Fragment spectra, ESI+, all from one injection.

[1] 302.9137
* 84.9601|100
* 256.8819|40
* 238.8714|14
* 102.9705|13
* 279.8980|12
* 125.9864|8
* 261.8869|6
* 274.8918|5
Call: Likely inorganic or metal-containing ion. Estimated probability 0.80. RT 732 s.

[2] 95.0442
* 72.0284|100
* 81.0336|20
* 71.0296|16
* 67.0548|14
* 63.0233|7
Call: Unassigned. RT 71 s.

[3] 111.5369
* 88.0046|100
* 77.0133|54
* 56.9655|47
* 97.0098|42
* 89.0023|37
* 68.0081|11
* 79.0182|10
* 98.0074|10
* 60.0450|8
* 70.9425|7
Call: Not annotated. RT 96 s.

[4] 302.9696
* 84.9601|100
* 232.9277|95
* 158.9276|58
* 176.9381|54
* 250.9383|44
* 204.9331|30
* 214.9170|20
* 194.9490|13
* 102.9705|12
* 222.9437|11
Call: Likely inorganic or metal-containing ion. Estimated probability 0.80. RT 39 s.

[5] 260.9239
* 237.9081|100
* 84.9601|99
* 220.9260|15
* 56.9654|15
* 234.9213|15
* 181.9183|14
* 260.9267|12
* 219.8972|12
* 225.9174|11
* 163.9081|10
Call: Likely inorganic or metal-containing ion. Estimated probability 0.80. RT 749 s.

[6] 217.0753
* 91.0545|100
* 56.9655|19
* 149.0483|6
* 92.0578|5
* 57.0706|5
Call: By mass alone: 91.0545 C7H7+. Possible markers: 91.0545 (benzyl or tropylium). Candidate ion formulas, none certain: C15H9N2+ (score 0.12, explains 34%). RT 407 s.

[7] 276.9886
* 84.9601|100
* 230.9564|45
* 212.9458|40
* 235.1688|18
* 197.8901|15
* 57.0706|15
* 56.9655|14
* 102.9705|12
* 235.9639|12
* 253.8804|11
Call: Likely inorganic or metal-containing ion. Estimated probability 0.80. RT 745 s.

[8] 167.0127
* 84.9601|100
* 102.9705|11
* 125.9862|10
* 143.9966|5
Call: Likely calcium adduct ion: CaC5H7N2O2+. Estimated probability 0.89. RT 455 s.

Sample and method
Mass spectrometer: Q Exactive Plus
Run details: extract: methanol/dichloromethane/ethyl acetate/acetonitrile 1:1:1:1; method: C18 reverse phase, positive mode, Q Exactive Plus; setting: city: Knoxville; state: TN; material: backyard soil
Study: Universtiy of Oklahoma USA soils 2019
Keywords: soil, citizen science
